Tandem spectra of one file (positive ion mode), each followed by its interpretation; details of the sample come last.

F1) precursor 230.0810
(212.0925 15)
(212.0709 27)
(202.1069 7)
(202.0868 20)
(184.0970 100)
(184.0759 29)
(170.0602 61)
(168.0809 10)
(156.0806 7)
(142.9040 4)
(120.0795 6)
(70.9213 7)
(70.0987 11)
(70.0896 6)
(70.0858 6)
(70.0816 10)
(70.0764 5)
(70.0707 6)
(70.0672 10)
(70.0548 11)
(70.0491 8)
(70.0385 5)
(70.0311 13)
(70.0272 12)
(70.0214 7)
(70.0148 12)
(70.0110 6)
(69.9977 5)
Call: Best ion formula, uncertain: C13H12NO3+. A better scan would help confirm this. Much of the strong signal is not assigned to this ion. Observed at 1.9 min.

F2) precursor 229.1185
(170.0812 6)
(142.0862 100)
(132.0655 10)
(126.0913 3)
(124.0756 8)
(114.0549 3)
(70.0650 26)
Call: Likely formula C10H16N2O4 ([M+H]+, ion C10H17N2O4+). Observed at 1.0 min.
Fragment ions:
- 70.0650 C4H8N+ loss of C6H9NO4
- 124.0756 C7H10NO+ loss of C3H7NO3
- 132.0655 C5H10NO3+ loss of C5H7NO
- 142.0862 C7H12NO2+ loss of C3H5NO2
- 170.0812 C8H12NO3+ loss of C2H5NO

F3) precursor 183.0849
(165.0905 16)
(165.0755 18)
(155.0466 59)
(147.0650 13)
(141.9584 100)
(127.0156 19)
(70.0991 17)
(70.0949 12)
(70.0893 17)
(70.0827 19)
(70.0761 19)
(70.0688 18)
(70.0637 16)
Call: Formula: undetermined. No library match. Observed at 4.1 min.

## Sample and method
Species: Homo sapiens
MS platform: LTQ Orbitrap
Sample metadata: material: urine; treatment: blueberry (Vaccinium corymbosum) supplement; time: 30 min; method: positive ionization, DDA, LTQ Orbitrap
Study: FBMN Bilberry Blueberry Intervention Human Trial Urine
Tags: Metabolomics, Clinical trial, Human Urine, High Resolution LC-MS
